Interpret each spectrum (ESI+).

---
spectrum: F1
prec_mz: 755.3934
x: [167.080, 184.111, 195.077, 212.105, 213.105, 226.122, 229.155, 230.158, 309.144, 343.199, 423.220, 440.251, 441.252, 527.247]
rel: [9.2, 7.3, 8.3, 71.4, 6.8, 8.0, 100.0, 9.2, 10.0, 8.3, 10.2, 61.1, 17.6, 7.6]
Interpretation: Likely formula C33H54N8O12 ([M+H]+, ion C33H55N8O12+). Estimated probability 0.88. Elutes at 2.6 min.
Peak assignments: 184.111 C13H14N+; 195.077 C9H11N2O3+; 226.122 C15H16NO+; 229.155 C11H21N2O3+

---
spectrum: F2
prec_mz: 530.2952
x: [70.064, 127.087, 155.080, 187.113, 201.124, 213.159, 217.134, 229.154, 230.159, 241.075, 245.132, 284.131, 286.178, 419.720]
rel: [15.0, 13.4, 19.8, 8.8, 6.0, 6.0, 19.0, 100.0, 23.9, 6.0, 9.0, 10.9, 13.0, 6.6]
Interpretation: [M+H]+ of C27H39N5O6; a weak lead is CCC(C)C(NC(=O)C1CCCN1C(=O)CNC(=O)C1CCCN1C(=O)C(N)Cc1ccccc1)C(=O)O or something close to it. This scan alone may not settle the call. Estimated probability 0.50. Elutes at 2.6 min.
Candidates for C27H39N5O6 [M+H]+, with the chance of each: 0.26 CCC(C)C(NC(=O)C1CCCN1C(=O)CNC(=O)C1CCCN1C(=O)C(N)Cc1ccccc1)C(=O)O; 0.06 CC(C)CC(NC(=O)C1CCCN1C(=O)CNC(=O)C1CCCN1C(=O)C(N)Cc1ccccc1)C(=O)O (in silico); 0.03 CCC(C)C(NC(=O)C1CCCN1C(=O)C(Cc1ccccc1)NC(=O)C1CCCN1C(=O)CN)C(=O)O; 0.65 not listed
Peak assignments: 70.064 C4H8N+; 127.087 C6H11N2O+; 187.113 C13H15O+; 201.124 C9H17N2O3+; 213.159 C11H21N2O2+; 217.134 C13H17N2O+; 229.154 C11H21N2O3+; 241.075 C17H9N2+; 245.132 C19H17+

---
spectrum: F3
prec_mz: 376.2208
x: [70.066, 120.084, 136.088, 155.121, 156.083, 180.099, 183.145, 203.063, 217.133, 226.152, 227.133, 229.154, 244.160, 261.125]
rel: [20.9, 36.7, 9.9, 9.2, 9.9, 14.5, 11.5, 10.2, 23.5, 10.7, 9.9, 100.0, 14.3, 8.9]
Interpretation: Tentative composition C20H30N3O4+. This scan alone may not settle the call. Estimated probability 0.70. Elutes at 2.7 min.
Candidates for C20H29N3O4 [M+H]+, with the chance of each: 0.25 Phe-Pro-Ile, CCC(C)C(NC(=O)C1CCCN1C(=O)C(N)Cc1ccccc1)C(=O)O; 0.75 not listed
Peak assignments: 70.066 C4H8N+; 136.088 C7H10N3+; 180.099 C5H14N3O4+; 217.133 C13H17N2O+; 229.154 C11H21N2O3+

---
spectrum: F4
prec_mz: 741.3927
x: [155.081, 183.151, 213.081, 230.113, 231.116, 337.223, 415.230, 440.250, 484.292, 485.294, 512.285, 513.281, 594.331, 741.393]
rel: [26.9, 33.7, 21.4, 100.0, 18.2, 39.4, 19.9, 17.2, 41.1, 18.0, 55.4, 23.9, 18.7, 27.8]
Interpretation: [M+H]+ of C36H52N8O9; a weak lead is CCC(C)C(NC(=O)C1CCCN1C(=O)CNC(=O)C1CCCN1C(=O)C(N)Cc1ccccc1)C(=O)N1CCCC1C(=O)NC(CC(N)=O)C(=O)O or something close to it. Estimated probability 0.60. Elutes at 2.7 min.
Candidates for C36H52N8O9 [M+H]+, with the chance of each: 0.60 CCC(C)C(NC(=O)C1CCCN1C(=O)CNC(=O)C1CCCN1C(=O)C(N)Cc1ccccc1)C(=O)N1CCCC1C(=O)NC(CC(N)=O)C(=O)O; 0.03 CC(C)CC(NC(=O)C1CCCN1C(=O)CNC(=O)C1CCCN1C(=O)C(N)Cc1ccccc1)C(=O)N1CCCC1C(=O)NC(CC(N)=O)C(=O)O (in silico); 0.37 not listed
Peak assignments: 155.081 C7H11N2O2+; 183.151 C10H19N2O+; 741.393 C36H53N8O9+ precursor

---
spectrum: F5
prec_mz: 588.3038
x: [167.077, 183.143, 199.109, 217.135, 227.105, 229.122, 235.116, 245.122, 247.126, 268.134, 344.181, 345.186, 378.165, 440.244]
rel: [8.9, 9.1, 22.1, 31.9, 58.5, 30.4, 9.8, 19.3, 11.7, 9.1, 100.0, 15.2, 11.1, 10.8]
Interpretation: Likely formula C29H41N5O8 ([M+H]+, ion C29H42N5O8+). This scan alone may not settle the call. Estimated probability 0.86. Elutes at 2.7 min.
Peak assignments: 199.109 C9H15N2O3+; 217.135 C13H17N2O+; 229.122 C15H17O2+; 235.116 C10H19O6+; 245.122 C9H17N4O4+; 268.134 C17H18NO2+

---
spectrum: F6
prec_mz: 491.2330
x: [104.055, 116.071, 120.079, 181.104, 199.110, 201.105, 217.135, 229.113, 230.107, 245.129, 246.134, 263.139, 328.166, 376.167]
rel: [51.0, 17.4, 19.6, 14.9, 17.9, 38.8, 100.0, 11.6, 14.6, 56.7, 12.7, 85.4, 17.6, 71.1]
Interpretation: Tentative composition C24H35N4O5S+. Estimated probability 0.58. Elutes at 2.7 min.
Candidates for C24H34N4O5S [M+H]+, with the chance of each: 0.11 CSCCC(N)C(=O)N1CCCC1C(=O)NC(Cc1ccccc1)C(=O)N1CCCC1C(=O)O (in silico); 0.89 not listed
Peak assignments: 104.055 C4H10NS+; 116.071 C5H10NO2+; 120.079 C8H10N+; 181.104 C11H17S+; 201.105 C9H17N2OS+; 229.113 C9H17N4OS+

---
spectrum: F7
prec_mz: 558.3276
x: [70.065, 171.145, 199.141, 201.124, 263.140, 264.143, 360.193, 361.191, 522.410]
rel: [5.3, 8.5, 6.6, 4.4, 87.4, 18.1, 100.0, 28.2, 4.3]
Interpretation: [M+H]+ of C29H43N5O6; probably CC(C)C(N)C(=O)NC(C(=O)N1CCCC1C(=O)N1CCCC1C(=O)NC(Cc1ccccc1)C(=O)O)C(C)C or a near isomer. Likely class: Polypeptides. Estimated probability 0.76. Elutes at 2.7 min.
Candidates for C29H43N5O6 [M+H]+, with the chance of each: 0.76 CC(C)C(N)C(=O)NC(C(=O)N1CCCC1C(=O)N1CCCC1C(=O)NC(Cc1ccccc1)C(=O)O)C(C)C; 0.24 not listed
Peak assignments: 70.065 C4H8N+; 201.124 C9H17N2O3+; 360.193 C19H26N3O4+

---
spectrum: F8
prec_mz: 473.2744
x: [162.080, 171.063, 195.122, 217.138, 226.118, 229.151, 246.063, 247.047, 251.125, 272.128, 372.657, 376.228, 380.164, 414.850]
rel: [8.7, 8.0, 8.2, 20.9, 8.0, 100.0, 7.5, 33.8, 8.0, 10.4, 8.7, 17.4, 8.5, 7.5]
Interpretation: Tentative composition C25H37N4O5+. This scan alone may not settle the call. Much of the strong signal is not assigned to this ion. Elutes at 2.8 min.

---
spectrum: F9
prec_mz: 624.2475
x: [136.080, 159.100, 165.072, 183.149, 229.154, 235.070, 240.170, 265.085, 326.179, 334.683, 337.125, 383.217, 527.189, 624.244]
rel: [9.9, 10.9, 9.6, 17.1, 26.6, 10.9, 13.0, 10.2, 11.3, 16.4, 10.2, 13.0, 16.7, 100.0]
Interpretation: Likely formula C29H39N5O7S ([M+Na]+, ion C29H39N5NaO7S+). This ion alone may not settle the call. Estimated probability 0.85. Elutes at 3.0 min.
Peak assignments: 136.080 C5H14NOS+; 624.244 C29H39N5NaO7S+ precursor

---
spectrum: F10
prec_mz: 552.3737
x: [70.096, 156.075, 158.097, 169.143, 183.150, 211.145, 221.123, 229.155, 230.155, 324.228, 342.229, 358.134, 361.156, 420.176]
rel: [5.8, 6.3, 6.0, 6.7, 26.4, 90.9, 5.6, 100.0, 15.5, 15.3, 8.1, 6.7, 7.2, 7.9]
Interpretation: Likely formula C28H49N5O6 ([M+H]+, ion C28H50N5O6+). This scan alone may not settle the call. Estimated probability 0.79. Elutes at 3.0 min.
Candidates for C28H49N5O6 [M+H]+, with the chance of each: 0.11 CCC(C)C(N)C(=O)N1CCCC1C(=O)NC(C(=O)N1CCCC1C(=O)NC(C(=O)O)C(C)CC)C(C)CC (in silico); 0.04 CC(C)CC(N)C(=O)N1CCCC1C(=O)NC(CC(C)C)C(=O)N1CCCC1C(=O)NC(CC(C)C)C(=O)O; 0.85 not listed
Peak assignments: 156.075 C6H10N3O2+; 158.097 C11H12N+; 183.150 C10H19N2O+; 211.145 C11H19N2O2+; 221.123 C7H17N4O4+; 229.155 C11H21N2O3+; 230.155 C15H20NO+; 324.228 C17H30N3O3+; 342.229 C18H32NO5+

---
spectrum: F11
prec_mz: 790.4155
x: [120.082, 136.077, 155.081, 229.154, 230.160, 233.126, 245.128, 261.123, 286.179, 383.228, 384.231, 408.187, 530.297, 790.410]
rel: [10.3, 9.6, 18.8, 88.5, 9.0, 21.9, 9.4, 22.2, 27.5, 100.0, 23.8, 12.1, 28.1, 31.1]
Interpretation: Likely formula C41H55N7O9 ([M+H]+, ion C41H56N7O9+). This scan alone may not settle the call. Estimated probability 0.79. Elutes at 3.0 min.
Candidates for C41H55N7O9 [M+H]+, with the chance of each: 0.44 CCC(C)C(NC(=O)C1CCCN1C(=O)CNC(=O)C1CCCN1C(=O)C(Cc1ccccc1)NC(=O)C1CCCN1C(=O)C(N)Cc1ccc(O)cc1)C(=O)O; 0.56 not listed
Peak assignments: 120.082 C8H10N+; 136.077 C8H10NO+; 155.081 C7H11N2O2+; 229.154 C11H21N2O3+; 245.128 C14H17N2O2+; 261.123 C14H17N2O3+; 790.410 C41H56N7O9+ precursor

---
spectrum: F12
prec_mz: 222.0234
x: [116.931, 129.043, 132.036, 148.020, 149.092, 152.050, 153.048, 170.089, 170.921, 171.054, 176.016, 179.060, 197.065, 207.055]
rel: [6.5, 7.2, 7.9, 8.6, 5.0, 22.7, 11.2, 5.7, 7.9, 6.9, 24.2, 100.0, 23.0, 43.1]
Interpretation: Likely calcium adduct ion: CaC9H12NOS+. Estimated probability 0.74. Elutes at 3.4 min.

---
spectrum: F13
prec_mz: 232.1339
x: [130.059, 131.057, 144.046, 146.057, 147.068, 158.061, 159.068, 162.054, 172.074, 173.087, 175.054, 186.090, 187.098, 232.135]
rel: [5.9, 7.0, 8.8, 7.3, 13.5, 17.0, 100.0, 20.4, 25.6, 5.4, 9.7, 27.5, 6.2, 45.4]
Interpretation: [M+H]+ of C14H17NO2; best candidate, uncertain: 1-hydroxy-2-pentylquinolin-4-one, CCCCCc1cc(=O)c2ccccc2n1O. Likely class: Quinolines and derivatives. Estimated probability 0.56. Elutes at 3.4 min.
Candidates for C14H17NO2 [M+H]+, with the chance of each: 0.56 1-hydroxy-2-pentylquinolin-4-one, CCCCCc1cc(=O)c2ccccc2n1O; 0.44 not listed
Peak assignments: 144.046 C9H6NO+ (loss of C5H12O); 158.061 C10H8NO+ (loss of C4H10O); 162.054 C9H8NO2+ (loss of C5H10); 172.074 C11H10NO+ (loss of C3H8O); 186.090 C12H12NO+ (loss of C2H6O); 232.135 C14H18NO2+ precursor

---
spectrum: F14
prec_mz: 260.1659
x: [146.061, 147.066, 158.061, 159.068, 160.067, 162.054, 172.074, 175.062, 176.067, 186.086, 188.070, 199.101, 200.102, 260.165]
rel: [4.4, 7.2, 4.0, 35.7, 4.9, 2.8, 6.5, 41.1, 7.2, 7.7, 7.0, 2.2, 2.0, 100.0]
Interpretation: Likely calcium adduct ion: CaC15H26N+. Estimated probability 0.70. Elutes at 3.5 min.

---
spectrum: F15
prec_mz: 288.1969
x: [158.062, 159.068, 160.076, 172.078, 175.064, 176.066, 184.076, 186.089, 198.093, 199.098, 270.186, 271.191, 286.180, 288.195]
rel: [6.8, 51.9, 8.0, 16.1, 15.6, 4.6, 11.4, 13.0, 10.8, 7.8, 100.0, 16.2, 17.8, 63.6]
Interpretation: Tentative composition C18H26NO2+. This scan alone may not settle the call. Estimated probability 0.80. Elutes at 3.8 min.
Peak assignments: 160.076 C10H10NO+; 270.186 C18H24NO+ (loss of H2O); 288.195 C18H26NO2+ precursor

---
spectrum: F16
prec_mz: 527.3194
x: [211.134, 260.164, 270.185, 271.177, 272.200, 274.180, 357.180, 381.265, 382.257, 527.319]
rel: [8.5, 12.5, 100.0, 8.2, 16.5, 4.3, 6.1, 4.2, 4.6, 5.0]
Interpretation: [M+Na]+ of C26H48O9; a weak lead is Rha-C10-C10, CCCCCCCC(CC(=O)O)OC(=O)CC(CCCCCCC)OC1OC(C)C(O)C(O)C1O or something close to it. This scan alone may not settle the call. Estimated probability 0.55. Elutes at 4.2 min.
Candidates for C26H48O9 [M+Na]+, with the chance of each: 0.55 Rha-C10-C10, CCCCCCCC(CC(=O)O)OC(=O)CC(CCCCCCC)OC1OC(C)C(O)C(O)C1O; 0.45 not listed
Peak assignments: 211.134 C12H19O3+; 527.319 C26H48NaO9+ precursor

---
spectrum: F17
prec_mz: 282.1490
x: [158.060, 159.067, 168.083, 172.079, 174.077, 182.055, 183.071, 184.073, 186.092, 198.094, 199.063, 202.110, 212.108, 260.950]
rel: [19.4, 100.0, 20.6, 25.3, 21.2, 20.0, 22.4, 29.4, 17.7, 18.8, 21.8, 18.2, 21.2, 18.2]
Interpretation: Tentative composition C16H21NNaO2+. This ion alone may not settle the call. Much of the strong signal is not assigned to this ion. Elutes at 4.3 min.

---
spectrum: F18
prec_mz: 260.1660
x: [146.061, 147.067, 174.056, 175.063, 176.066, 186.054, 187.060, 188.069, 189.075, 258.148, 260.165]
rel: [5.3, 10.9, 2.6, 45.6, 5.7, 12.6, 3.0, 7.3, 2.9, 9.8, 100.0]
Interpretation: Likely formula C16H21NO2 ([M+H]+, ion C16H22NO2+). Estimated probability 0.78. Elutes at 4.4 min.
Candidates for C16H21NO2 [M+H]+, with the chance of each: 0.39 2-heptyl-3-hydroxy-4(1H)-Quinolone, CCCCCCCc1nc2ccccc2c(O)c1O; 0.61 not listed
Peak assignments: 146.061 C9H8NO+; 174.056 C10H8NO2+ (loss of C6H14); 188.069 C11H10NO2+ (loss of C5H12); 260.165 C16H22NO2+ precursor

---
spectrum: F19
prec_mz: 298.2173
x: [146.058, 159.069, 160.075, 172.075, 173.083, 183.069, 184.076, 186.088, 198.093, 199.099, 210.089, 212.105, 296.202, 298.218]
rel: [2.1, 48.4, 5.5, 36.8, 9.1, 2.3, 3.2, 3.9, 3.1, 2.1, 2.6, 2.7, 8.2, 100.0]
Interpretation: [M+H]+ of C20H27NO; a weak lead is CCCCCCCCC=CCc1cc(=O)c2ccccc2[nH]1 or something close to it. Likely class: Quinolines and derivatives. Estimated probability 0.51. Elutes at 4.6 min.
Candidates for C20H27NO [M+H]+, with the chance of each: 0.51 CCCCCCCCC=CCc1cc(=O)c2ccccc2[nH]1; 0.06 2-[(E)-dec-1-enyl]-1-methylquinolin-4-one, CCCCCCCCC=Cc1cc(=O)c2ccccc2n1C; 0.04 2-octyl-1-prop-1-enylquinolin-4-one, CC=Cn1c(CCCCCCCC)cc(=O)c2ccccc21; 0.39 not listed
Peak assignments: 146.058 C9H8NO+; 172.075 C11H10NO+; 184.076 C12H10NO+; 198.093 C13H12NO+; 212.105 C14H14NO+ (loss of C6H14); 298.218 C20H28NO+ precursor

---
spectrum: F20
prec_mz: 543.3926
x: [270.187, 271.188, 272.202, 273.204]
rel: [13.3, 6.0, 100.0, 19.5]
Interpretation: Tentative composition C36H51N2O2+. Estimated probability 0.82. Elutes at 4.6 min.
Peak assignments: 270.187 C18H24NO+; 272.202 C18H26NO+

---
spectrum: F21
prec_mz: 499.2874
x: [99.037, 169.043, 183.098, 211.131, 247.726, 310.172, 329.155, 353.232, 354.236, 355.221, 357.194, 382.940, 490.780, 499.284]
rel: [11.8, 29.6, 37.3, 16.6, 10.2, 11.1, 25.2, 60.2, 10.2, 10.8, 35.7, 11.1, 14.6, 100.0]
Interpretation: Tentative composition C24H44NaO9+. Estimated probability 0.59. Elutes at 4.8 min.
Peak assignments: 183.098 C8H16NaO3+; 329.155 C14H26NaO7+; 357.194 C18H29O7+; 499.284 C24H44NaO9+ precursor

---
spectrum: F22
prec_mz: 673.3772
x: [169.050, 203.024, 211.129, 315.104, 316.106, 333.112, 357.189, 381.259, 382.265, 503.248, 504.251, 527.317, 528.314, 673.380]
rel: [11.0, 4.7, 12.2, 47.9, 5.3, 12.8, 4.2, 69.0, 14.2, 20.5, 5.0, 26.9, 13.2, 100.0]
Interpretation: [M+Na]+ of C32H58O13; a weak lead is Rha-Rha-C10-C10, CCCCCCCC(CC(=O)O)OC(=O)CC(CCCCCCC)OC1OC(C)C(O)C(O)C1OC1OC(C)C(O)C(O)C1O or something close to it. Likely class: Fatty Acyls. Estimated probability 0.64. Elutes at 4.9 min.
Candidates for C32H58O13 [M+Na]+, with the chance of each: 0.64 Rha-Rha-C10-C10, CCCCCCCC(CC(=O)O)OC(=O)CC(CCCCCCC)OC1OC(C)C(O)C(O)C1OC1OC(C)C(O)C(O)C1O; 0.06 CCCCCCCC(CC(=O)O)OC(=O)CC(CCCCCCC)OC1OC(C)C(O)C(OC2OC(C)C(O)C(O)C2O)C1O; 0.05 CCCCCCCC(CC(=O)O)OC(=O)CC(CCCCCCC)OC1(OC2OC(C)C(O)C(O)C2O)COC(C)C(O)C1O; 0.04 CCCCCC(C)C(CC(=O)O)OC(=O)CC(OC1OC(C)C(O)C(O)C1OC1OC(C)C(O)C(O)C1O)C(C)CCCCC; 0.21 not listed
Peak assignments: 169.050 C8H9O4+; 211.129 C10H20NaO3+; 527.317 C26H48NaO9+; 673.380 C32H58NaO13+ precursor

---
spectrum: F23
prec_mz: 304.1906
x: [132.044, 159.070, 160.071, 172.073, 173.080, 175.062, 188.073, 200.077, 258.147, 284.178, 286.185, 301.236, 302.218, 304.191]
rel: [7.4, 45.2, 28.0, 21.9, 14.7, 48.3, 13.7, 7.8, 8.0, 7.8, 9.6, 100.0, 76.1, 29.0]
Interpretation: Composition C18H26NO3+; not identified further. Much of the strong signal is not assigned to this ion. Elutes at 5.0 min.

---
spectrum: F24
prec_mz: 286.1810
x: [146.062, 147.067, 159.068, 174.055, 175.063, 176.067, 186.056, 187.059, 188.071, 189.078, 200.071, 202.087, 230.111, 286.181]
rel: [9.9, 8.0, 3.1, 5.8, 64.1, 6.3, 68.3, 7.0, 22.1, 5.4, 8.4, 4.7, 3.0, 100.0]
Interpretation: Likely calcium adduct ion: CaC15H29NNa+. Estimated probability 0.79. Elutes at 5.1 min.

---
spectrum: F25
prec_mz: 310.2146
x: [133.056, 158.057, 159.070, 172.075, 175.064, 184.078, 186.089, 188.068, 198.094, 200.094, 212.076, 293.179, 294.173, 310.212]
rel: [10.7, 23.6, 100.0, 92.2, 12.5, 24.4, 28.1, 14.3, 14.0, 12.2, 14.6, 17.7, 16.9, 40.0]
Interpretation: Tentative composition C21H28NO+. This scan alone may not settle the call. Estimated probability 0.86. Elutes at 5.1 min.
Peak assignments: 172.075 C11H10NO+; 184.078 C12H10NO+

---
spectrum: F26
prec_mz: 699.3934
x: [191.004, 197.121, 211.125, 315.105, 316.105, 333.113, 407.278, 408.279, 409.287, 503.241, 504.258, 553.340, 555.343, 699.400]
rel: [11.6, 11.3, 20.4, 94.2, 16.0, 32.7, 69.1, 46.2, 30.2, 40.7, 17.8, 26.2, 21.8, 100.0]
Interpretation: Likely formula C34H60O13 ([M+Na]+, ion C34H60NaO13+). Likely class: Fatty Acyls. Estimated probability 0.93. Elutes at 5.2 min.
Candidates for C34H60O13 [M+Na]+, with the chance of each: 0.12 CCCCCCCC=CC(CC(=O)O)OC(=O)CC(CCCCCCC)OC1OC(C)C(O)C(O)C1OC1OC(C)C(O)C(O)C1O (in silico); 0.88 not listed
Peak assignments: 191.004 C2H7O10+; 503.241 C22H40NaO11+; 555.343 C26H51O12+; 699.400 C34H60NaO13+ precursor

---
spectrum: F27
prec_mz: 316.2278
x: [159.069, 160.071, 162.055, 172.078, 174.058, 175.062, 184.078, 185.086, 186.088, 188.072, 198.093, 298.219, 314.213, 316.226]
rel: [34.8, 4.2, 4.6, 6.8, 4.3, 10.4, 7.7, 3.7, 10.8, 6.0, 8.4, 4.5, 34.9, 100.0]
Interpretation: Likely formula C20H29NO2 ([M+H]+, ion C20H30NO2+). Elutes at 5.2 min.

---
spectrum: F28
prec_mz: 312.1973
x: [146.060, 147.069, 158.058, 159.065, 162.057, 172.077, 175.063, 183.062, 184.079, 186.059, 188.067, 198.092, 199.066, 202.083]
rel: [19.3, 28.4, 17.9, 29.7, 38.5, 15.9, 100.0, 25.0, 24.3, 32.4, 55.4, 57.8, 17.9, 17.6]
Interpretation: Tentative composition C20H26NO2+. Much of the strong signal is not assigned to this ion. Elutes at 5.2 min.

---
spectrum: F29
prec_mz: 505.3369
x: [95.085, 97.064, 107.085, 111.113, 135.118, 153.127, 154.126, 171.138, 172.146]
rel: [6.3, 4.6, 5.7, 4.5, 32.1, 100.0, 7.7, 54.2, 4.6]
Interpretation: [M+H]+ of C26H48O9; probably Rha-C10-C10, CCCCCCCC(CC(=O)O)OC(=O)CC(CCCCCCC)OC1OC(C)C(O)C(O)C1O or a near isomer. Likely class: Fatty Acyls. Estimated probability 0.78. Elutes at 5.2 min.
Candidates for C26H48O9 [M+H]+, with the chance of each: 0.78 Rha-C10-C10, CCCCCCCC(CC(=O)O)OC(=O)CC(CCCCCCC)OC1OC(C)C(O)C(O)C1O; 0.22 not listed
Peak assignments: 95.085 C7H11+; 97.064 C6H9O+; 107.085 C8H11+; 135.118 C10H15+; 153.127 C10H17O+; 171.138 C10H19O2+

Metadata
Organism or sample type: Pseudomonas aeruginosa
MS platform: microTOF LC
Strain: PA14
Genotype: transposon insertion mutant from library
Extract: ethyl acetate/methanol
Project: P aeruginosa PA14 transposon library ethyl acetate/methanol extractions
Keywords: proteomics
Repository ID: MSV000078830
